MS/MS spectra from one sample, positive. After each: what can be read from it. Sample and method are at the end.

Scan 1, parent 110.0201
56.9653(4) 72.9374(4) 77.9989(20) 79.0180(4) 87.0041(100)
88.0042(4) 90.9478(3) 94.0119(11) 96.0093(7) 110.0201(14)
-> Likely magnesium adduct ion: MgC2H4N3O+. Estimated probability 0.92. RT 0.1 min.

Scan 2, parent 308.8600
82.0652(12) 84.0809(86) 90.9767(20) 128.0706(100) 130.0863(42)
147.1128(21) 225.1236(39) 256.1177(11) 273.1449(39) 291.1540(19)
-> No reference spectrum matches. Formula: undetermined. Small ions: 84.0809 C5H10N+, 82.0652 C5H8N+. Often a marker: 84.0809 (lysine or pipecolate immonium); isomers are possible. RT 0.2 min.

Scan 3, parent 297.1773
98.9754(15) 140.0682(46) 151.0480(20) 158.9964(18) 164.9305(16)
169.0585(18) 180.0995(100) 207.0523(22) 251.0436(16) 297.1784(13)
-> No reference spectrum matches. Formula: undetermined. RT 0.3 min.

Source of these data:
Organism or sample type: Mus musculus
Mass spectrometer: Q Exactive
Sample metadata: method: C18 reverse phase, positive mode, Q Exactive; treatment: sleep deprivation; material: serum; strain: C57BL/6N; extract: methanol-water (4:1)
Dataset: ONR Primary - plasma
Keywords: sleep, GNPS, plasma, metabolomics
